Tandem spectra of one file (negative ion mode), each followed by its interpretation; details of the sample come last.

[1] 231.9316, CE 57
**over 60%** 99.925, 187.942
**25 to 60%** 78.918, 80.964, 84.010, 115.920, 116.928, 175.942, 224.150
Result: Reads as inorganic or metal-containing ion. This scan alone may not settle the call. Confidence 0.78. Eluted at 1.2 min.

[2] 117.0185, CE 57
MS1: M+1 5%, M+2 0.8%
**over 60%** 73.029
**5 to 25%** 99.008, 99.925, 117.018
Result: Likely Succinic acid, O=C(O)CCC(=O)O (C4H6O4, [M-H]-). Confidence 0.75. Eluted at 1.2 min.
Possible structures for C4H6O4 [M-H]- (probability): Succinic acid, O=C(O)CCC(=O)O (75%); other (25%)
Peak assignments: 117.018 = C4H5O4- (precursor); 99.008 = C4H3O3-; 73.029 = C3H5O2-

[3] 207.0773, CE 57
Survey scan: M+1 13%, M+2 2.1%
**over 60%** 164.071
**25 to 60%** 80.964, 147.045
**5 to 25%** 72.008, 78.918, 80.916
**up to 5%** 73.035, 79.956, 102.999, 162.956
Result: Likely N-carbamoylphenylalanine, NC(=O)NC(Cc1ccccc1)C(=O)O (C10H12N2O3, [M-H]-). Class: Carboxylic acids and derivatives. Confidence 0.77. Eluted at 1.2 min.
Possible structures for C10H12N2O3 [M-H]- (probability): N-carbamoylphenylalanine, NC(=O)NC(Cc1ccccc1)C(=O)O (77%); other (23%)
Peak assignments: 164.071 = C9H10NO2-; 147.045 = C9H7O2- (*C(Cc1ccccc1)C(=O)O); 72.008 = C2H2NO2-

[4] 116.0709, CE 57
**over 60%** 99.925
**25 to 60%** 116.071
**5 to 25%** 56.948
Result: Ion formula C5H10NO2-; adduct and structure open. This scan alone may not settle the call. The spectrum may be mixed. Eluted at 1.2 min.

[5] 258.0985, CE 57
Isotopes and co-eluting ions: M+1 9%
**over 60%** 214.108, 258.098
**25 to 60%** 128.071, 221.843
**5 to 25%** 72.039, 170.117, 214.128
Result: Tentative composition C11H16NO6-. This scan alone may not settle the call. Confidence 0.70. Eluted at 1.2 min.
Peak assignments: 258.098 = C11H16NO6- (precursor); 214.108 = C10H16NO4-; 170.117 = C9H16NO2-; 128.071 = C6H10NO2-

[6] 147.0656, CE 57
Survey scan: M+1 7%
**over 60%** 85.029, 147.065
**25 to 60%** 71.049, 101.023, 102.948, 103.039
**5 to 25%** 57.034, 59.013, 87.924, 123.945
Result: Tentative composition C6H11O4-. Confidence 0.88. Eluted at 1.3 min.
Peak assignments: 147.065 = C6H11O4- (precursor); 103.039 = C4H7O3-; 101.023 = C4H5O3-; 85.029 = C4H5O2-; 71.049 = C4H7O-; 59.013 = C2H3O2-; 57.034 = C3H5O-

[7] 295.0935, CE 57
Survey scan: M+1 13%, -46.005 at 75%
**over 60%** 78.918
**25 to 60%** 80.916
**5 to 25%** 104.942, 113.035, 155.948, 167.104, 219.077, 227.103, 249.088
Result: Tentative composition C13H15N2O6-. Eluted at 1.3 min.

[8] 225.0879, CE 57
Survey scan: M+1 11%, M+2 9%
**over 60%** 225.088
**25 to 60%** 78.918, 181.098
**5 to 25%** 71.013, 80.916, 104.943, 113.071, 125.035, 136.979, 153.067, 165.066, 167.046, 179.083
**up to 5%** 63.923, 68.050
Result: Ion formula C10H13N2O4-; adduct and structure open. Class: Carboxylic acids and derivatives. Confidence 1.00. Eluted at 1.3 min.
Peak assignments: 225.088 = C10H13N2O4- (precursor); 181.098 = C9H13N2O2-; 179.083 = C9H11N2O2-; 167.046 = C7H7N2O3-; 165.066 = C8H9N2O2-; 153.067 = C7H9N2O2-; 125.035 = C5H5N2O2-; 113.071 = C5H9N2O-; 71.013 = C3H3O2-; 68.050 = C4H6N-

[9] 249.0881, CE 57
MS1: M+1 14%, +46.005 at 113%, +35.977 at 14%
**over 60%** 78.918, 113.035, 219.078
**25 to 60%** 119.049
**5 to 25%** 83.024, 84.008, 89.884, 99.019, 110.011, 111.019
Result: Likely Cyclo-(D-seryl-tyrosyl), O=C1NC(Cc2ccc(O)cc2)C(=O)NC1CO or a close isomer (C12H14N2O4, [M-H]-). Class: Carboxylic acids and derivatives. Confidence 0.75. Eluted at 1.3 min.
Possible structures for C12H14N2O4 [M-H]- (probability): Cyclo-(D-seryl-tyrosyl), O=C1NC(Cc2ccc(O)cc2)C(=O)NC1CO (75%); other (25%)
Peak assignments: 219.078 = C11H11N2O3-; 119.049 = C8H7O-; 113.035 = C4H5N2O2-; 111.019 = C4H3N2O2-; 99.019 = C3H3N2O2-; 84.008 = C3H2NO2-; 83.024 = C3H3N2O-

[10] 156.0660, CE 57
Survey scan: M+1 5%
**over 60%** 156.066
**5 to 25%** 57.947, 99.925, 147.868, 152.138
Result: Tentative composition C7H10NO3-. Eluted at 1.3 min.

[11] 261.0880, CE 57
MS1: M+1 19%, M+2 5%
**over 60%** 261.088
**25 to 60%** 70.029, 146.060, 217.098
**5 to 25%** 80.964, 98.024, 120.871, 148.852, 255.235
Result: [M-H]- of C13H14N2O4; a weak lead is O=C(O)CC1NC(=O)C(Cc2ccccc2)NC1=O or something close to it. Class: Carboxylic acids and derivatives. Confidence 0.64. Eluted at 1.3 min.
Possible structures for C13H14N2O4 [M-H]- (probability): O=C(O)CC1NC(=O)C(Cc2ccccc2)NC1=O (64%); 6-amino-3-benzyl-1,4-oxazocane-2,5,8-trione, NC1CC(=O)OC(=O)C(Cc2ccccc2)NC1=O (5%); other (31%)
Peak assignments: 261.088 = C13H13N2O4- (precursor); 217.098 = C12H13N2O2-; 146.060 = C9H8NO-; 98.024 = C4H4NO2-; 70.029 = C3H4NO-

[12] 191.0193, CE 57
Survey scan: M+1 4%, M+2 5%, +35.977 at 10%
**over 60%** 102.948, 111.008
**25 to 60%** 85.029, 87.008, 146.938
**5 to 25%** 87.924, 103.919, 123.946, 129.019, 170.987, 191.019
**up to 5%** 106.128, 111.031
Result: Likely Citric acid, O=C(O)CC(O)(CC(=O)O)C(=O)O (C6H8O7, [M-H]-). Class: Carboxylic acids and derivatives. Confidence 0.87. Eluted at 1.3 min.
Possible structures for C6H8O7 [M-H]- (probability): Citric acid, O=C(O)CC(O)(CC(=O)O)C(=O)O (87%); other (13%)
Peak assignments: 191.019 = C6H7O7- (precursor); 129.019 = C5H5O4-; 111.008 = C5H3O3-; 87.008 = C3H3O3-; 85.029 = C4H5O2-

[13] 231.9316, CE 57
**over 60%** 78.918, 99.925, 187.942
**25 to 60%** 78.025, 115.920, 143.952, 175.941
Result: Reads as inorganic or metal-containing ion. This scan alone may not settle the call. Confidence 0.78. Eluted at 1.3 min.

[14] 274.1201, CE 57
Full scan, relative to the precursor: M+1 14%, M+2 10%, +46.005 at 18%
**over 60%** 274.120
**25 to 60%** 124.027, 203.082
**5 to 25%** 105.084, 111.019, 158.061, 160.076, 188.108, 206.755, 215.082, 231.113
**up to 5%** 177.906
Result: Likely Cyclo(S-Phe-S-Gln), NC(=O)CCC1NC(=O)C(Cc2ccccc2)NC1=O or a close isomer (C14H17N3O3, [M-H]-). Class: Carboxylic acids and derivatives. Confidence 0.71. Eluted at 1.3 min.
Possible structures for C14H17N3O3 [M-H]- (probability): Cyclo(S-Phe-S-Gln), NC(=O)CCC1NC(=O)C(Cc2ccccc2)NC1=O (71%); other (29%)
Peak assignments: 274.120 = C14H16N3O3- (precursor); 231.113 = C13H15N2O2-; 215.082 = C12H11N2O2-; 203.082 = C11H11N2O2-; 188.108 = C12H14NO-; 160.076 = C10H10NO-; 158.061 = C10H8NO-; 111.019 = C4H3N2O2-

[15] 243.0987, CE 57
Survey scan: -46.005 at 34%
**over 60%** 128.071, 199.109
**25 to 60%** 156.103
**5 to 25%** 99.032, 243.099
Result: Tentative composition C10H15N2O5-. Class: Carboxylic acids and derivatives. Confidence 0.74. Eluted at 1.3 min.
Peak assignments: 243.099 = C10H15N2O5- (precursor); 199.109 = C9H15N2O3-; 156.103 = C8H14NO2-; 128.071 = C6H10NO2-

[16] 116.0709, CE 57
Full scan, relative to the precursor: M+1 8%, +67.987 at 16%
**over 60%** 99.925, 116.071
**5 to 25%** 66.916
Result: Ion formula C5H10NO2-; adduct and structure open. This scan alone may not settle the call. Eluted at 1.3 min.

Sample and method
MS platform: Thermo Q Exactive HF hybrid Orbitrap
Study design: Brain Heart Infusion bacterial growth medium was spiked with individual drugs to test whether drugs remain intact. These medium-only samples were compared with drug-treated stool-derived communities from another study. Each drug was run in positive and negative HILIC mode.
Preparation in this study: Drugs (64 mM DMSO stocks) added to BHI at 20 µM; supernatant 20 µL extracted; HILIC (BEH Amide), Q Exactive HF, ESI+ and ESI-, full MS-ddMS2, 60-900 m/z; MS-DIAL.
This injection: medium: Brain Heart Infusion; dose: 20 µM; material: bacterial growth medium; treatment: Doxapramhydrochloride; run type: medium control
Data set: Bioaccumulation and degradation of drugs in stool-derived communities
